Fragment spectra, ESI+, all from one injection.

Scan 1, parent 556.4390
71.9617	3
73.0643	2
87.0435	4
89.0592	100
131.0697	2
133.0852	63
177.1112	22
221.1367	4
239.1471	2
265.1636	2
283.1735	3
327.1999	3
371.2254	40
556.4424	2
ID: [M+NH4]+ of C28H58O9; probably Octaethylene glycol monododecyl ether, CCCCCCCCCCCCOCCOCCOCCOCCOCCOCCOCCOCCO or a near isomer. Class: Organooxygen compounds. (p = 0.75). Retention time: 630 s.
Peak formulas, by exact mass: m/z 89.0592 C4H9O2+; m/z 133.0852 C6H13O3+; m/z 177.1112 C8H17O4+; m/z 371.2254 C16H35O9+; m/z 556.4424 C28H62NO9+ precursor
Ranked candidates for C28H58O9 [M+NH4]+: Octaethylene glycol monododecyl ether, CCCCCCCCCCCCOCCOCCOCCOCCOCCOCCOCCOCCO (0.75); something else (0.25)

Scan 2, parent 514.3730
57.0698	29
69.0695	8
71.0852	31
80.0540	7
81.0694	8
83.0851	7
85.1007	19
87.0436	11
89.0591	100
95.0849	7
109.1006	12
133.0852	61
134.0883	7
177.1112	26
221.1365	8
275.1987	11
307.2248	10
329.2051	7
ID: Ion formula probably C28H52NO7+. A better scan would help confirm this. (p = 0.67). Retention time: 631 s.
Peak formulas, by exact mass: m/z 57.0698 C4H9+; m/z 69.0695 C5H9+; m/z 71.0852 C5H11+; m/z 81.0694 C6H9+; m/z 83.0851 C6H11+; m/z 85.1007 C6H13+; m/z 87.0436 C4H7O2+; m/z 95.0849 C7H11+; m/z 109.1006 C8H13+; m/z 275.1987 C18H27O2+; m/z 307.2248 C19H31O3+

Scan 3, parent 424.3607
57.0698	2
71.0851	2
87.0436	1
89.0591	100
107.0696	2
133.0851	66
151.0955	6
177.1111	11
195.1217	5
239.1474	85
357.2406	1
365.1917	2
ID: [M+NH4]+ of C22H46O6; probably Laureth-5, CCCCCCCCCCCCOCCOCCOCCOCCOCCO or a near isomer. Class: Organooxygen compounds. (p = 0.78). Retention time: 632 s.
Peak formulas, by exact mass: m/z 151.0955 C6H15O4+; m/z 195.1217 C8H19O5+; m/z 239.1474 C10H23O6+
Ranked candidates for C22H46O6 [M+NH4]+: Laureth-5, CCCCCCCCCCCCOCCOCCOCCOCCOCCO (0.49); CCCCCCCCCCC(C)OCCOCCOCCOCCOCCO (0.17); CCCCCCCCCC(CC)OCCOCCOCCOCCOCCO (0.09); CCCCCCCC(CCCC)OCCOCCOCCOCCOCCO (0.04); something else (0.21)

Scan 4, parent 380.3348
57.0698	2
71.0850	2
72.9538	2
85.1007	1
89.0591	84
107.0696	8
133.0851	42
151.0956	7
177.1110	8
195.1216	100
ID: Tentatively 3,6,9,12-Tetraoxatetracosan-1-ol, CCCCCCCCCCCCOCCOCCOCCOCCO or a related isomer (C20H42O5, [M+NH4]+). Class: Organooxygen compounds. (p = 0.69). Retention time: 633 s.
Peak formulas, by exact mass: m/z 107.0696 C4H11O3+; m/z 151.0956 C6H15O4+; m/z 195.1216 C8H19O5+
Ranked candidates for C20H42O5 [M+NH4]+: 3,6,9,12-Tetraoxatetracosan-1-ol, CCCCCCCCCCCCOCCOCCOCCOCCO (0.69); 2-[2-[2-(2-dodecan-2-yloxyethoxy)ethoxy]ethoxy]ethanol, CCCCCCCCCCC(C)OCCOCCOCCOCCO (0.09); 2-[2-[2-(2-dodecan-3-yloxyethoxy)ethoxy]ethoxy]ethanol, CCCCCCCCCC(CC)OCCOCCOCCOCCO (0.06); something else (0.16)

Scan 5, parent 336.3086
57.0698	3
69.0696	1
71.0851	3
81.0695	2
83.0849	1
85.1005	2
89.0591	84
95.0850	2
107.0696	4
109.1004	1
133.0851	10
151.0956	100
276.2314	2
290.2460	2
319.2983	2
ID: [M+NH4]+ of C18H38O4; probably Triethylene Glycol Monododecyl Ether, CCCCCCCCCCCCOCCOCCOCCO or a near isomer. Class: Organooxygen compounds. (p = 0.70). Retention time: 633 s.
Peak formulas, by exact mass: m/z 107.0696 C4H11O3+; m/z 151.0956 C6H15O4+
Ranked candidates for C18H38O4 [M+NH4]+: Triethylene Glycol Monododecyl Ether, CCCCCCCCCCCCOCCOCCOCCO (0.70); 2-[2-[2-(10-methylundecoxy)ethoxy]ethoxy]ethanol, CC(C)CCCCCCCCCOCCOCCOCCO (0.06); 2-[2-[2-(3-methylundecoxy)ethoxy]ethoxy]ethanol, CCCCCCCCC(C)CCOCCOCCOCCO (0.05); 2-[2-[2-(9-methylundecoxy)ethoxy]ethoxy]ethanol, CCC(C)CCCCCCCCOCCOCCOCCO (0.04); 2-[2-[2-(5-methylundecoxy)ethoxy]ethoxy]ethanol, CCCCCCC(C)CCCCOCCOCCOCCO (0.03); something else (0.12)

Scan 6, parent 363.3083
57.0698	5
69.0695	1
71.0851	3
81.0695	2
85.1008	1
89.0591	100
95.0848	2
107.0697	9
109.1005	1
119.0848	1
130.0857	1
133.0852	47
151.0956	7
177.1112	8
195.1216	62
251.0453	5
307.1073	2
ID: Tentatively 3,6,9,12-Tetraoxatetracosan-1-ol, CCCCCCCCCCCCOCCOCCOCCOCCO or a related isomer (C20H42O5, [M+H]+). Class: Organooxygen compounds. (p = 0.50). Retention time: 635 s.
Peak formulas, by exact mass: m/z 57.0698 C4H9+; m/z 107.0697 C4H11O3+; m/z 151.0956 C6H15O4+; m/z 195.1216 C8H19O5+
Ranked candidates for C20H42O5 [M+H]+: 3,6,9,12-Tetraoxatetracosan-1-ol, CCCCCCCCCCCCOCCOCCOCCOCCO (0.50); 2-[2-[2-(2-dodecan-2-yloxyethoxy)ethoxy]ethoxy]ethanol, CCCCCCCCCCC(C)OCCOCCOCCOCCO (0.08); something else (0.42)

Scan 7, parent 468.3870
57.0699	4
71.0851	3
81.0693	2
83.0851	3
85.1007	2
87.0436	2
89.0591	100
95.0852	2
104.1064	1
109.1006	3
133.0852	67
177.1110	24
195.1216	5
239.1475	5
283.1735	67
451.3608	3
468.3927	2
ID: Likely formula C24H50O7 ([M+NH4]+, ion C24H54NO7+). Class: Organooxygen compounds. (p = 0.84). Retention time: 637 s.
Peak formulas, by exact mass: m/z 57.0699 C4H9+; m/z 195.1216 C8H19O5+; m/z 239.1475 C10H23O6+; m/z 283.1735 C12H27O7+
Ranked candidates for C24H50O7 [M+NH4]+: Hexaethylene glycol monododecyl ether, CCCCCCCCCCCCOCCOCCOCCOCCOCCOCCO (0.38); CCCCCCCCCCC(C)OCCOCCOCCOCCOCCOCCO (in silico) (0.05); something else (0.57)

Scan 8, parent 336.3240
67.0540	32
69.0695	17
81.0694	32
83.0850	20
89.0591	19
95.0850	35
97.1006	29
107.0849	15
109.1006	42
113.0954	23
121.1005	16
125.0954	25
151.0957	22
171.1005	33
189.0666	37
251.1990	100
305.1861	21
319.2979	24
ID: Ion formula probably C22H42NO+. A better scan would help confirm this. (p = 0.82). Retention time: 637 s.
Peak formulas, by exact mass: m/z 67.0540 C5H7+; m/z 69.0695 C5H9+; m/z 81.0694 C6H9+; m/z 83.0850 C6H11+; m/z 95.0850 C7H11+; m/z 97.1006 C7H13+; m/z 107.0849 C8H11+; m/z 109.1006 C8H13+; m/z 113.0954 C7H13O+; m/z 121.1005 C9H13+; m/z 125.0954 C8H13O+; m/z 319.2979 C22H39O+ (loss of NH3)

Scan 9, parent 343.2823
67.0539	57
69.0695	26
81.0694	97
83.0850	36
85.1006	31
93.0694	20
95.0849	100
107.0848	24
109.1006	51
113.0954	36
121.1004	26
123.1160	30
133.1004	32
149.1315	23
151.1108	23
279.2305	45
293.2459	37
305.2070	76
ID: Likely formula C20H38O4 ([M+H]+, ion C20H39O4+). Class: Fatty Acyls. (p = 0.75). Retention time: 638 s.
Peak formulas, by exact mass: m/z 67.0539 C5H7+; m/z 69.0695 C5H9+; m/z 81.0694 C6H9+; m/z 83.0850 C6H11+; m/z 85.1006 C6H13+; m/z 93.0694 C7H9+; m/z 95.0849 C7H11+; m/z 107.0848 C8H11+; m/z 109.1006 C8H13+; m/z 113.0954 C7H13O+; m/z 121.1004 C9H13+; m/z 123.1160 C9H15+; m/z 133.1004 C10H13+; m/z 149.1315 C11H17+; m/z 151.1108 C10H15O+; m/z 279.2305 C18H31O2+ (loss of C2H8O2); m/z 293.2459 C19H33O2+ (loss of CH6O2)

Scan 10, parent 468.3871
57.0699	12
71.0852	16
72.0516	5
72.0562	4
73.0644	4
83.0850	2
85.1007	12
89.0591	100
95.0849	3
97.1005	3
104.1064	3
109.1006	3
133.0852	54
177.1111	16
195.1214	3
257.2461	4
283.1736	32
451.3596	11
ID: Likely formula C24H50O7 ([M+NH4]+, ion C24H54NO7+). Class: Organooxygen compounds. (p = 0.81). Retention time: 642 s.
Peak formulas, by exact mass: m/z 57.0699 C4H9+; m/z 71.0852 C5H11+; m/z 85.1007 C6H13+; m/z 257.2461 C16H33O2+; m/z 283.1736 C12H27O7+; m/z 451.3596 C24H51O7+ (loss of NH3)
Ranked candidates for C24H50O7 [M+NH4]+: Hexaethylene glycol monododecyl ether, CCCCCCCCCCCCOCCOCCOCCOCCOCCOCCO (0.38); CCCCCCCCCCC(C)OCCOCCOCCOCCOCCOCCO (in silico) (0.05); something else (0.57)

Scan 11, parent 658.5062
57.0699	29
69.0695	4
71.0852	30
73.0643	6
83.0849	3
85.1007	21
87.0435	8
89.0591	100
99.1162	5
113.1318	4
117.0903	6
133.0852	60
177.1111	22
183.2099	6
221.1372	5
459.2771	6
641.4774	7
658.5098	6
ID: Tentatively C13-Alcohol-10-ethoxylate, CCCCCCCCCCCCCOCCOCCOCCOCCOCCOCCOCCOCCOCCOCCO or a related isomer (C33H68O11, [M+NH4]+). Class: Organooxygen compounds. (p = 0.53). Retention time: 644 s.
Peak formulas, by exact mass: m/z 57.0699 C4H9+; m/z 71.0852 C5H11+; m/z 73.0643 C4H9O+; m/z 85.1007 C6H13+; m/z 87.0435 C4H7O2+; m/z 89.0591 C4H9O2+; m/z 99.1162 C7H15+; m/z 117.0903 C6H13O2+; m/z 133.0852 C6H13O3+; m/z 177.1111 C8H17O4+; m/z 183.2099 C13H27+; m/z 221.1372 C10H21O5+; m/z 459.2771 C20H43O11+; m/z 658.5098 C33H72NO11+ precursor
Ranked candidates for C33H68O11 [M+NH4]+: C13-Alcohol-10-ethoxylate, CCCCCCCCCCCCCOCCOCCOCCOCCOCCOCCOCCOCCOCCOCCO (0.38); CC(C)CCCCCCCCCCOCCOCCOCCOCCOCCOCCOCCOCCOCCOCCO (0.04); something else (0.58)

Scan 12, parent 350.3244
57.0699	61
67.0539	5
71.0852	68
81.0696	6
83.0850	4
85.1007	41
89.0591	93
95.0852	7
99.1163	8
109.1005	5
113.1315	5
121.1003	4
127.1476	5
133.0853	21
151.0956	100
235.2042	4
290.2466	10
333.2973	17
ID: Tentatively 2-[2-(2-tridecoxyethoxy)ethoxy]ethanol, CCCCCCCCCCCCCOCCOCCOCCO or a related isomer (C19H40O4, [M+NH4]+). Class: Organooxygen compounds. (p = 0.57). Retention time: 644 s.
Peak formulas, by exact mass: m/z 57.0699 C4H9+; m/z 67.0539 C5H7+; m/z 71.0852 C5H11+; m/z 81.0696 C6H9+; m/z 83.0850 C6H11+; m/z 85.1007 C6H13+; m/z 95.0852 C7H11+; m/z 99.1163 C7H15+; m/z 109.1005 C8H13+; m/z 113.1315 C8H17+; m/z 121.1003 C9H13+; m/z 127.1476 C9H19+; m/z 151.0956 C6H15O4+; m/z 333.2973 C19H41O4+ (loss of NH3)
Ranked candidates for C19H40O4 [M+NH4]+: 2-[2-(2-tridecoxyethoxy)ethoxy]ethanol, CCCCCCCCCCCCCOCCOCCOCCO (0.57); 2-[2-[2-(11-methyldodecoxy)ethoxy]ethoxy]ethanol, CC(C)CCCCCCCCCCOCCOCCOCCO (0.07); something else (0.36)

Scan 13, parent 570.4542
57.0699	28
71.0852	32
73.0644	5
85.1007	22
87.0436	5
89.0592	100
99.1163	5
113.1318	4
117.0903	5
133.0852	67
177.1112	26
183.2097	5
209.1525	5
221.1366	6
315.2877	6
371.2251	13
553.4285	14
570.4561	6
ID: Tentatively CCCCCCCCCCCCCOCCOCCOCCOCCOCCOCCOCCOCCO or a related isomer (C29H60O9, [M+NH4]+). Class: Organooxygen compounds. (p = 0.52). Retention time: 645 s.
Peak formulas, by exact mass: m/z 57.0699 C4H9+; m/z 71.0852 C5H11+; m/z 73.0644 C4H9O+; m/z 85.1007 C6H13+; m/z 87.0436 C4H7O2+; m/z 89.0592 C4H9O2+; m/z 99.1163 C7H15+; m/z 113.1318 C8H17+; m/z 117.0903 C6H13O2+; m/z 133.0852 C6H13O3+; m/z 177.1112 C8H17O4+; m/z 183.2097 C13H27+; m/z 209.1525 C13H21O2+; m/z 221.1366 C10H21O5+; m/z 371.2251 C16H35O9+; m/z 553.4285 C29H61O9+ (loss of NH3); m/z 570.4561 C29H64NO9+ precursor
Ranked candidates for C29H60O9 [M+NH4]+: CCCCCCCCCCCCCOCCOCCOCCOCCOCCOCCOCCOCCO (0.41); CC(C)CCCCCCCCCCOCCOCCOCCOCCOCCOCCOCCOCCO (0.10); something else (0.49)

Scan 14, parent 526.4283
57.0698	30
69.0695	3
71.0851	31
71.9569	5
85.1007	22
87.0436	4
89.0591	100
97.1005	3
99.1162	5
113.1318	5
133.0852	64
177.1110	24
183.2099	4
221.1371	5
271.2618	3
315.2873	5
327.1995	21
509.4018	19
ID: Tentatively CCCCCCCCCCCCCOCCOCCOCCOCCOCCOCCOCCO or a related isomer (C27H56O8, [M+NH4]+). Class: Organooxygen compounds. (p = 0.69). Retention time: 646 s.
Peak formulas, by exact mass: m/z 57.0698 C4H9+; m/z 71.0851 C5H11+; m/z 85.1007 C6H13+; m/z 99.1162 C7H15+; m/z 113.1318 C8H17+; m/z 183.2099 C13H27+; m/z 327.1995 C14H31O8+; m/z 509.4018 C27H57O8+ (loss of NH3)
Ranked candidates for C27H56O8 [M+NH4]+: CCCCCCCCCCCCCOCCOCCOCCOCCOCCOCCOCCO (0.69); CC(C)CCCCCCCCCCOCCOCCOCCOCCOCCOCCOCCO (0.04); something else (0.27)

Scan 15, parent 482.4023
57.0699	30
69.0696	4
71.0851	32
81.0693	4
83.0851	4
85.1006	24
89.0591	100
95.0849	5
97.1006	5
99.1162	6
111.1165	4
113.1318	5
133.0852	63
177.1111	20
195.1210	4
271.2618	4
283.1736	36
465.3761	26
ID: Likely formula C25H52O7 ([M+NH4]+, ion C25H56NO7+). Class: Organooxygen compounds. (p = 0.85). Retention time: 646 s.
Peak formulas, by exact mass: m/z 57.0699 C4H9+; m/z 69.0696 C5H9+; m/z 71.0851 C5H11+; m/z 85.1006 C6H13+; m/z 95.0849 C7H11+; m/z 97.1006 C7H13+; m/z 99.1162 C7H15+; m/z 111.1165 C8H15+; m/z 113.1318 C8H17+; m/z 283.1736 C12H27O7+; m/z 465.3761 C25H53O7+ (loss of NH3)
Ranked candidates for C25H52O7 [M+NH4]+: CCCCCCCCCCCCCOCCOCCOCCOCCOCCOCCO (0.28); CCCCCCCCCCCC(C)OCCOCCOCCOCCOCCOCCO (in silico) (0.06); something else (0.66)

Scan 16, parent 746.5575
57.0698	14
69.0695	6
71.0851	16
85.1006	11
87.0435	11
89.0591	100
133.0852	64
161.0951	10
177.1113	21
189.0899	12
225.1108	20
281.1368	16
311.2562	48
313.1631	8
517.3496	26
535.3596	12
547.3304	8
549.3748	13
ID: Tentatively CCCCCCCCCCCCCOCCOCCOCCOCCOCCOCCOCCOCCOCCOCCOCCOCCO or a related isomer (C37H76O13, [M+NH4]+). (p = 0.50). Retention time: 647 s.
Peak formulas, by exact mass: m/z 57.0698 C4H9+; m/z 69.0695 C5H9+; m/z 71.0851 C5H11+; m/z 85.1006 C6H13+; m/z 87.0435 C4H7O2+; m/z 89.0591 C4H9O2+; m/z 133.0852 C6H13O3+; m/z 161.0951 C11H13O+; m/z 177.1113 C8H17O4+; m/z 189.0899 C12H13O2+; m/z 225.1108 C12H17O4+; m/z 281.1368 C15H21O5+; m/z 311.2562 C19H35O3+; m/z 313.1631 C16H25O6+; m/z 547.3304 C24H51O13+
Ranked candidates for C37H76O13 [M+NH4]+: CCCCCCCCCCCCCOCCOCCOCCOCCOCCOCCOCCOCCOCCOCCOCCOCCO (0.28); something else (0.72)

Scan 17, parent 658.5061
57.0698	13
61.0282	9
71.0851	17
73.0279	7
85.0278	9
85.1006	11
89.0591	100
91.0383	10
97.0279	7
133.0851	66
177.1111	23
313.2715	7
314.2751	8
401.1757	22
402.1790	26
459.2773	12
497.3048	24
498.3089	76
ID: Tentatively C13-Alcohol-10-ethoxylate, CCCCCCCCCCCCCOCCOCCOCCOCCOCCOCCOCCOCCOCCOCCO or a related isomer (C33H68O11, [M+NH4]+). Class: Organooxygen compounds. (p = 0.51). Retention time: 650 s.
Peak formulas, by exact mass: m/z 57.0698 C4H9+; m/z 61.0282 C2H5O2+; m/z 71.0851 C5H11+; m/z 73.0279 C3H5O2+; m/z 85.0278 C4H5O2+; m/z 85.1006 C6H13+; m/z 89.0591 C4H9O2+; m/z 91.0383 C3H7O3+; m/z 97.0279 C5H5O2+; m/z 133.0851 C6H13O3+; m/z 177.1111 C8H17O4+; m/z 313.2715 C19H37O3+; m/z 459.2773 C20H43O11+
Ranked candidates for C33H68O11 [M+NH4]+: C13-Alcohol-10-ethoxylate, CCCCCCCCCCCCCOCCOCCOCCOCCOCCOCCOCCOCCOCCOCCO (0.14); something else (0.86)

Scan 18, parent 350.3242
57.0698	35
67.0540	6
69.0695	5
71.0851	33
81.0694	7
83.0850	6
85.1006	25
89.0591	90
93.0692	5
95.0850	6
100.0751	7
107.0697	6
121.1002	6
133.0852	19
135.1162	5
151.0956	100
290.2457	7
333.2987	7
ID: Tentatively 2-[2-(2-tridecoxyethoxy)ethoxy]ethanol, CCCCCCCCCCCCCOCCOCCOCCO or a related isomer (C19H40O4, [M+NH4]+). Class: Organooxygen compounds. (p = 0.56). Retention time: 650 s.
Peak formulas, by exact mass: m/z 57.0698 C4H9+; m/z 67.0540 C5H7+; m/z 69.0695 C5H9+; m/z 71.0851 C5H11+; m/z 81.0694 C6H9+; m/z 83.0850 C6H11+; m/z 85.1006 C6H13+; m/z 93.0692 C7H9+; m/z 95.0850 C7H11+; m/z 107.0697 C4H11O3+; m/z 121.1002 C9H13+; m/z 135.1162 C10H15+; m/z 151.0956 C6H15O4+; m/z 333.2987 C19H41O4+ (loss of NH3)
Ranked candidates for C19H40O4 [M+NH4]+: 2-[2-(2-tridecoxyethoxy)ethoxy]ethanol, CCCCCCCCCCCCCOCCOCCOCCO (0.56); 2-[2-[2-(11-methyldodecoxy)ethoxy]ethoxy]ethanol, CC(C)CCCCCCCCCCOCCOCCOCCO (0.07); something else (0.37)

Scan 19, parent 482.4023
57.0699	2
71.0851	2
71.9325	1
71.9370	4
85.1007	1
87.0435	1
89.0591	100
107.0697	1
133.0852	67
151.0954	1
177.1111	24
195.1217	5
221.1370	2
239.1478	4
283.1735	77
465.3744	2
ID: Likely formula C25H52O7 ([M+NH4]+, ion C25H56NO7+). Class: Organooxygen compounds. (p = 0.89). Retention time: 651 s.
Peak formulas, by exact mass: m/z 195.1217 C8H19O5+; m/z 283.1735 C12H27O7+
Ranked candidates for C25H52O7 [M+NH4]+: CCCCCCCCCCCCCOCCOCCOCCOCCOCCOCCO (0.27); CCCCCCCCCCCC(C)OCCOCCOCCOCCOCCOCCO (in silico) (0.08); something else (0.65)

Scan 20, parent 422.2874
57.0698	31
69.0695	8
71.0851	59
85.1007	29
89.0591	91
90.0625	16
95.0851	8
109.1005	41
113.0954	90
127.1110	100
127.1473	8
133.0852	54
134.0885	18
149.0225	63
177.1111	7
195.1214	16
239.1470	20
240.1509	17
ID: Ion formula probably C24H40NO5+. (p = 0.81). Retention time: 652 s.
Peak formulas, by exact mass: m/z 57.0698 C4H9+; m/z 69.0695 C5H9+; m/z 71.0851 C5H11+; m/z 85.1007 C6H13+; m/z 95.0851 C7H11+; m/z 109.1005 C8H13+; m/z 113.0954 C7H13O+; m/z 127.1110 C8H15O+; m/z 127.1473 C9H19+; m/z 149.0225 C8H5O3+; m/z 195.1214 C8H19O5+

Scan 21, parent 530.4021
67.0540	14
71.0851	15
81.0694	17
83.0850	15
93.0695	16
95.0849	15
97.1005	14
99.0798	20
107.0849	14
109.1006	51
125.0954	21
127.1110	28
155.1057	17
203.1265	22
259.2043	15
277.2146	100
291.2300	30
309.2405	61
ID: Likely formula C29H52O7 ([M+NH4]+, ion C29H56NO7+). (p = 0.88). Retention time: 653 s.
Peak formulas, by exact mass: m/z 67.0540 C5H7+; m/z 71.0851 C5H11+; m/z 81.0694 C6H9+; m/z 83.0850 C6H11+; m/z 93.0695 C7H9+; m/z 95.0849 C7H11+; m/z 97.1005 C7H13+; m/z 99.0798 C6H11O+; m/z 107.0849 C8H11+; m/z 109.1006 C8H13+; m/z 125.0954 C8H13O+; m/z 127.1110 C8H15O+; m/z 155.1057 C9H15O2+; m/z 203.1265 C10H19O4+; m/z 259.2043 C18H27O+; m/z 277.2146 C18H29O2+; m/z 291.2300 C19H31O2+; m/z 309.2405 C19H33O3+

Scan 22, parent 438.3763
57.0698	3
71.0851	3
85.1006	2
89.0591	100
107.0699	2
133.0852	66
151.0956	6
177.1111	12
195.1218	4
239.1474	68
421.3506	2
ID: Likely formula C23H48O6 ([M+NH4]+, ion C23H52NO6+). Class: Organooxygen compounds. (p = 0.90). Retention time: 654 s.
Peak formulas, by exact mass: m/z 151.0956 C6H15O4+; m/z 195.1218 C8H19O5+; m/z 239.1474 C10H23O6+
Ranked candidates for C23H48O6 [M+NH4]+: 2-[2-[2-[2-(2-tridecoxyethoxy)ethoxy]ethoxy]ethoxy]ethanol, CCCCCCCCCCCCCOCCOCCOCCOCCOCCO (0.20); CCCCCCCCCCCC(C)OCCOCCOCCOCCOCCO (in silico) (0.11); something else (0.69)

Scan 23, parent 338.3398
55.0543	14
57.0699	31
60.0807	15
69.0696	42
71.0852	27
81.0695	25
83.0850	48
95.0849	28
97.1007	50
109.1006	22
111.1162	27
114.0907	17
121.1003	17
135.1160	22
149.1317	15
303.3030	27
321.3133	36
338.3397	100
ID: Likely formula C22H43NO ([M+H]+, ion C22H44NO+). Class: Fatty Acyls. (p = 0.95). Retention time: 655 s.
Peak formulas, by exact mass: m/z 55.0543 C4H7+; m/z 57.0699 C4H9+; m/z 60.0807 C3H10N+; m/z 69.0696 C5H9+; m/z 71.0852 C5H11+; m/z 81.0695 C6H9+; m/z 83.0850 C6H11+; m/z 95.0849 C7H11+; m/z 97.1007 C7H13+; m/z 109.1006 C8H13+; m/z 111.1162 C8H15+; m/z 114.0907 C6H12NO+; m/z 121.1003 C9H13+; m/z 135.1160 C10H15+; m/z 149.1317 C11H17+; m/z 303.3030 C22H39+ (loss of H2O + NH3); m/z 321.3133 C22H41O+ (loss of NH3); m/z 338.3397 C22H44NO+ precursor

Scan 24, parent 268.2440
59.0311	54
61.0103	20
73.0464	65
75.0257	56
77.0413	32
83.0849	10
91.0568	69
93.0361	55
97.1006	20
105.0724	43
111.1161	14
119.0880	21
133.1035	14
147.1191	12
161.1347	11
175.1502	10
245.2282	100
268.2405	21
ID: Unassigned. Retention time: 655 s.

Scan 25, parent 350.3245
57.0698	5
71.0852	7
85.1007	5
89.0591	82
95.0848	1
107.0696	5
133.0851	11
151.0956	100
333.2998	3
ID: Tentatively 2-[2-(2-tridecoxyethoxy)ethoxy]ethanol, CCCCCCCCCCCCCOCCOCCOCCO or a related isomer (C19H40O4, [M+NH4]+). Class: Organooxygen compounds. (p = 0.58). Retention time: 655 s.
Peak formulas, by exact mass: m/z 57.0698 C4H9+; m/z 71.0852 C5H11+; m/z 85.1007 C6H13+; m/z 107.0696 C4H11O3+; m/z 151.0956 C6H15O4+
Ranked candidates for C19H40O4 [M+NH4]+: 2-[2-(2-tridecoxyethoxy)ethoxy]ethanol, CCCCCCCCCCCCCOCCOCCOCCO (0.58); 2-[2-[2-(11-methyldodecoxy)ethoxy]ethoxy]ethanol, CC(C)CCCCCCCCCCOCCOCCOCCO (0.07); something else (0.35)

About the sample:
Source given for the study: environmental samples
Method: laboratory 30
Material: algae extract
Extract: PPL solid-phase extraction
Title: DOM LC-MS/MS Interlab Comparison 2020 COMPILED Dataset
